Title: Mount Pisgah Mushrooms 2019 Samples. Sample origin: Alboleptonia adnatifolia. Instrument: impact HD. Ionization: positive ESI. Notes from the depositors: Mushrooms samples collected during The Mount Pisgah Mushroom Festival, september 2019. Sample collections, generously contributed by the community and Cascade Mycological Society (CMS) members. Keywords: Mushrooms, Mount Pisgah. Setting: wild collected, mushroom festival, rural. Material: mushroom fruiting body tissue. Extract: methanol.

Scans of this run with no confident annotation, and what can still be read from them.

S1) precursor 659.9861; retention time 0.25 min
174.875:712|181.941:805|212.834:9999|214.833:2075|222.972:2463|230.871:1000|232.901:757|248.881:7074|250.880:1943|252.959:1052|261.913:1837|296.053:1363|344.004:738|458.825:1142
Reads as inorganic or metal-containing ion. (p = 0.65)

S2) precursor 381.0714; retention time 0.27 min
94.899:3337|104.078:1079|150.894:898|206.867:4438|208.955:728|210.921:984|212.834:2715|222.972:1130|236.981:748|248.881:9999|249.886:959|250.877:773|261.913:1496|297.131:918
Reads as inorganic or metal-containing ion. (p = 0.80)

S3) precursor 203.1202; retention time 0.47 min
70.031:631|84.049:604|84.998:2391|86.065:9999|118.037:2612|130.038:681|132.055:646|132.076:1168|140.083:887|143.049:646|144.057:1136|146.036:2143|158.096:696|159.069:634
No formula scored well. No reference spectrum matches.

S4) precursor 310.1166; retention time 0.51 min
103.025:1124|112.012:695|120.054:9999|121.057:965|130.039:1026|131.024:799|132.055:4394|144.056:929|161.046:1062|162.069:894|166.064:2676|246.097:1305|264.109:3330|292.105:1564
Mass differences fit H2O to 292.105. Small ions: 132.055 C7H6N3+, 130.039 C7H4N3+. No formula scored well. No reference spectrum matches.

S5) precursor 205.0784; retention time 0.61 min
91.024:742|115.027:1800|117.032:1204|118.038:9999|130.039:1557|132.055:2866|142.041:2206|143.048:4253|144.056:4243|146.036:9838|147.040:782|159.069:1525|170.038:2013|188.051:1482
Mass differences fit NH3 to 188.051. No formula scored well. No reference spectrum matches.

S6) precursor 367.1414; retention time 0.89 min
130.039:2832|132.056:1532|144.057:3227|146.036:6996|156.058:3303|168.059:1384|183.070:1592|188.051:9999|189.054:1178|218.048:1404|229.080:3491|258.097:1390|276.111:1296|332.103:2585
Mass differences fit H2O + NH3 to 332.103. Small ions: 130.039 C7H4N3+. No formula scored well. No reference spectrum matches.

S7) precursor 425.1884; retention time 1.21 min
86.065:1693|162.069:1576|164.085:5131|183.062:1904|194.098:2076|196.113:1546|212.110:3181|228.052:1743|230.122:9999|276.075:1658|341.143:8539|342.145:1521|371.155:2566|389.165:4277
Mass differences fit 3 H2O to 371.155. No formula scored well. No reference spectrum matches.

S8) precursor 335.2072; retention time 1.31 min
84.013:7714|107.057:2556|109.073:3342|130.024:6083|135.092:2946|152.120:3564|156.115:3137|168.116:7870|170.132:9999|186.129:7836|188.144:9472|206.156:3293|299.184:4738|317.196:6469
Mass differences fit H2O to 317.196, 2 H2O to 299.184. Small ions: 135.092 C8H11N2+. No formula scored well. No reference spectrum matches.

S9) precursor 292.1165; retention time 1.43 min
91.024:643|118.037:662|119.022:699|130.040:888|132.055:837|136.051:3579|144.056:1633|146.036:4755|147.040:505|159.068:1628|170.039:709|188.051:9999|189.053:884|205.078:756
Small ions: 132.055 C7H6N3+, 130.040 C7H4N3+. No formula scored well. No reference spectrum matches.

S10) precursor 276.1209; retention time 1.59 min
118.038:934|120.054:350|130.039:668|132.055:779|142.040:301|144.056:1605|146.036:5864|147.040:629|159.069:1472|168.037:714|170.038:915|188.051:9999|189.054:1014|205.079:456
Small ions: 132.055 C7H6N3+, 130.039 C7H4N3+. No formula scored well. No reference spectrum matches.

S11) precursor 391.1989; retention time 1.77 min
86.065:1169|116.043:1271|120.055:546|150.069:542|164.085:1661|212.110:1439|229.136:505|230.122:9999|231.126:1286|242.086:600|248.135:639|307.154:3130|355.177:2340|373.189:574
Mass differences fit 2 H2O to 355.177. Small ions: 120.055 C6H6N3+. No formula scored well. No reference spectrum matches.

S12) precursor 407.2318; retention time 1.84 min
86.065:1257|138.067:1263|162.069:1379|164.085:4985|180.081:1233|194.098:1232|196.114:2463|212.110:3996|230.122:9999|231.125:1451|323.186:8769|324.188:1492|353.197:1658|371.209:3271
Mass differences fit 2 H2O to 371.209. No formula scored well. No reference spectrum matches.

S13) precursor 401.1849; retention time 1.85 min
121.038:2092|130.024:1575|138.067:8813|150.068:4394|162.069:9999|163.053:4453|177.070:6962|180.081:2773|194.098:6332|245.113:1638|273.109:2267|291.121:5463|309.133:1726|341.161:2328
No formula scored well. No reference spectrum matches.

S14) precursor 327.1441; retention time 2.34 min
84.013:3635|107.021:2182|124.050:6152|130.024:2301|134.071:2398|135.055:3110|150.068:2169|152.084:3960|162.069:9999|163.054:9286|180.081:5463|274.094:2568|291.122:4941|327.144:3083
Mass differences fit 2 H2O to 291.122. Small ions: 134.071 C7H8N3+. No formula scored well. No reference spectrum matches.

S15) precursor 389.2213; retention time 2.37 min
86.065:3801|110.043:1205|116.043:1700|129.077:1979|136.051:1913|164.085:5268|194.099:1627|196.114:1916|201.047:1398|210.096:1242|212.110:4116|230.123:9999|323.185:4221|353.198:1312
Mass differences fit 2 H2O to 353.198. No formula scored well. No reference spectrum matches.

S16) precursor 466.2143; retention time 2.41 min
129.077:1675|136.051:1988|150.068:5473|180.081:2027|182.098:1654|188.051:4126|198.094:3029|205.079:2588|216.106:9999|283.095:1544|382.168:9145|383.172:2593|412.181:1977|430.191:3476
Mass differences fit 2 H2O to 430.191, 3 H2O to 412.181. No formula scored well. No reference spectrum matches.

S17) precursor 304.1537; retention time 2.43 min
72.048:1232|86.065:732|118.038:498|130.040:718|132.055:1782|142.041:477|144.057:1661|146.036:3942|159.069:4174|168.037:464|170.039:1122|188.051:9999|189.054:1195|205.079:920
Small ions: 132.055 C7H6N3+, 130.040 C7H4N3+. No formula scored well. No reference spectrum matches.

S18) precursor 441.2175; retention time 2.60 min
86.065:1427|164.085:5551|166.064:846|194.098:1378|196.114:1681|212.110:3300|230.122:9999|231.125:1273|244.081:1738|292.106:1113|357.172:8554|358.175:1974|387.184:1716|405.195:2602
Mass differences fit 2 H2O to 405.195, 3 H2O to 387.184. No formula scored well. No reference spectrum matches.

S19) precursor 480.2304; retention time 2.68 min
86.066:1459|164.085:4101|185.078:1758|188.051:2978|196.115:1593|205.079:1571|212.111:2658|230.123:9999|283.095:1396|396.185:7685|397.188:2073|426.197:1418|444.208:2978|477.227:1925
Mass differences fit 2 H2O to 444.208, 3 H2O to 426.197. No formula scored well. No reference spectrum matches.

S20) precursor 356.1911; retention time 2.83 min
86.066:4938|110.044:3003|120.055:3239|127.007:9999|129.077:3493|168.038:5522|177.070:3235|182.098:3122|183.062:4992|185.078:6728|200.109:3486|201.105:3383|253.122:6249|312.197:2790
Small ions: 120.055 C6H6N3+. No formula scored well. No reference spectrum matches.

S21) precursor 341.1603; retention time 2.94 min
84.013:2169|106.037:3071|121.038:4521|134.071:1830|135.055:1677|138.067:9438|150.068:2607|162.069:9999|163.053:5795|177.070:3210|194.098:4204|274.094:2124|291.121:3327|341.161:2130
Best ion formula, uncertain: C17H25O7+. This ion alone may not settle the call.

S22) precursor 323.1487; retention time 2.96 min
117.043:625|119.058:464|121.038:734|134.071:411|138.067:1477 C8H10O2+•|145.041:991|149.072:1595|162.046:496|162.069:1011|165.070:400 C13H9+|177.070:9999 C14H9+|178.073:1150|194.098:492|217.080:424
Best ion formula, uncertain: C17H23O6+. A better scan would help confirm this. (p = 0.77)

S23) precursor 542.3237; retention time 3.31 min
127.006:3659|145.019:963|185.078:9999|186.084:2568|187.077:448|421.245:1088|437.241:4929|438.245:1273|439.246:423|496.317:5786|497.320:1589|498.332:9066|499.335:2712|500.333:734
Mass differences fit CO2 to 498.332, CH2O2 to 496.317. No formula scored well. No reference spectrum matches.

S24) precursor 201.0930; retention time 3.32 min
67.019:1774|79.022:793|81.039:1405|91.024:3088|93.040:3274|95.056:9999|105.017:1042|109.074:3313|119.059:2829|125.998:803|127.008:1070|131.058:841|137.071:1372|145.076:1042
Small ions: 67.019 C4H3O+. No formula scored well. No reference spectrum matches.

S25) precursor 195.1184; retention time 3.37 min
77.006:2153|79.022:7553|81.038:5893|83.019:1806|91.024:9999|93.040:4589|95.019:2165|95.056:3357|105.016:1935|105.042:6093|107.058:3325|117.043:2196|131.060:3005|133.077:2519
No formula scored well. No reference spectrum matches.

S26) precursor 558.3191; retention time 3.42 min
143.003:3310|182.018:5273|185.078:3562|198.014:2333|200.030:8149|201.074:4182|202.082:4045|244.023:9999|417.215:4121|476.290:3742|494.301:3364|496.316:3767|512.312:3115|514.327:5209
Mass differences fit CO2 to 514.327, CH2O2 to 512.312, CH2O2 + H2O to 494.301. Formula candidates: C30H44N3O7+, score 0.63. If right, neutral C30H43N3O7, [M+H]+. If C30H44N3O7+: main product ions: 514.327 C29H44N3O5+, 512.312 C29H42N3O5+, 496.316 C29H42N3O4+, 494.301 C29H40N3O4+, 476.290 C29H38N3O3+, 202.082 C7H12N3O4+, 200.030 C6H6N3O5+, 198.014 C6H4N3O5+, 185.078 C4H13N2O6+. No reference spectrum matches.

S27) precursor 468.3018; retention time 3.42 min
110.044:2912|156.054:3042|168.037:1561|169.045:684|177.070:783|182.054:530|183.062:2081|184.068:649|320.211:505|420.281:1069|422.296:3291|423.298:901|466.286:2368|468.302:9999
Mass differences fit CH2O2 to 422.296. No formula scored well. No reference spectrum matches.

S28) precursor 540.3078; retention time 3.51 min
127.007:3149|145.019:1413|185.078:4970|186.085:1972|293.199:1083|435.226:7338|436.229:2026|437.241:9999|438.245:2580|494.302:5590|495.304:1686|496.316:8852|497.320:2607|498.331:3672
Mass differences fit CO2 to 496.316, CH2O2 to 494.302. No formula scored well. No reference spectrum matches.

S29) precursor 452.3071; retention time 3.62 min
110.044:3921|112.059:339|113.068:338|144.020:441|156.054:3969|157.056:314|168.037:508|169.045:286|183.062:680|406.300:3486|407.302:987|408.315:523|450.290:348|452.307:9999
Mass differences fit CO2 to 408.315, CH2O2 to 406.300. No formula scored well. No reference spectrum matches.
